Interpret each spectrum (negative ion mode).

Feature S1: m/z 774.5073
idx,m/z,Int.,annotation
1,60.985,12,
2,60.988,13,
3,78.958,14,
4,140.011,16,
5,191.174,12,
6,212.222,12,
7,251.200,15,C14H28NaO2-
8,267.232,100,C15H32NaO2-
9,283.243,27,
10,327.234,54,C22H31O2-
ID: Ion formula probably C42H74NNaO8P-. Retention 9.2 min.

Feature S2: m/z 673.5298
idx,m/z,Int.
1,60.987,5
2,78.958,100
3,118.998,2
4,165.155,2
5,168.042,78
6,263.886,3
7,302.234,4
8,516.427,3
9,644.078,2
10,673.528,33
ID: Ion formula probably C37H74N2O6P-. Retention 9.3 min.

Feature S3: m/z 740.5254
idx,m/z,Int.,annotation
1,59.013,3,
2,60.995,3,
3,78.958,7,
4,168.042,6,
5,224.069,4,
6,255.233,47,C16H31O2-
7,277.217,100,C18H29O2-
8,279.233,7,C18H31O2-
9,302.188,5,
10,710.252,4,
ID: C41H75NO8P-; most likely C41H76NO8P as [M-H]-. No structure assigned. Class: Glycerophospholipids. A better scan would help confirm this. Retention 9.3 min.

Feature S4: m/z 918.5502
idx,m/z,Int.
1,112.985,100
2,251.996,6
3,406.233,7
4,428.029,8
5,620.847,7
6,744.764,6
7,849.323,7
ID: Ion formula C48H82NNaO12P-; adduct and structure open. This ion alone may not settle the call. Retention 9.4 min.

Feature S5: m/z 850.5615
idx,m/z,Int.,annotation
1,60.990,16,
2,60.993,12,CHO3-
3,73.106,10,
4,90.960,9,CO3P-
5,94.063,8,
6,149.122,10,
7,255.233,100,C16H31O2-
8,283.244,36,C21H31-
9,302.192,14,C22H24N-
10,327.234,71,C22H31O2-
ID: Probably PC 38:6, C46H80NO8P, as [M+HCOO]-. Retention 9.4 min.

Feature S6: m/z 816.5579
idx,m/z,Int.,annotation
1,59.013,7,
2,60.996,7,
3,78.958,14,
4,168.042,7,
5,281.248,100,C18H33O2-
6,283.243,20,C21H31-
7,302.240,6,
8,327.234,34,C22H31O2-
9,506.324,7,
10,711.364,5,
ID: C47H79NO8P-; most likely C47H80NO8P as [M-H]-. No structure assigned. Retention 9.4 min.
Possible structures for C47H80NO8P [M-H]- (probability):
CCC=CCC=CCC=CCC=CCC=CCC=CCCC(=O)OC(COC(=O)CCCCCCCC=CCCCCCCCC)COP(=O)(O)OCCN(C)C 0.17
CCC=CCC=CCC=CCC=CCC=CCC=CCCC(=O)OCC(COP(=O)(O)OCCN(C)C)OC(=O)CCCCCCCC=CCCCCCCCC 0.13
something else 0.70

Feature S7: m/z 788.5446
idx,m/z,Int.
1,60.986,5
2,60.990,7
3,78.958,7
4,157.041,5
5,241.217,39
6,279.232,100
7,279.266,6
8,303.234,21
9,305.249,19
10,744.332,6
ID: Ion formula probably C42H79NO10P-. This ion alone may not settle the call. Retention 9.4 min.

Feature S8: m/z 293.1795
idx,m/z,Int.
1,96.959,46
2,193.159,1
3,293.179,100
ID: C14H29O4S-; most likely C14H30O4S as [M-H]-. No structure assigned. Retention 9.5 min.

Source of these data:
Organism or sample type: Mus musculus
Acquired on: Thermo Q Exactive HF-X Orbitrap
Preparation in this study: Flash-frozen liver crushed, extracted with water/methanol/MTBE with EquiSplash internal standard, reconstituted in IPA; RP C18 BEH LC, positive/negative switching, top 5 DDA on Q Exactive.
Genotype: p53 K316P mutant
Extract: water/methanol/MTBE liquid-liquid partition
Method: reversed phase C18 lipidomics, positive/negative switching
Strain: C57BL/6J
Material: liver
Data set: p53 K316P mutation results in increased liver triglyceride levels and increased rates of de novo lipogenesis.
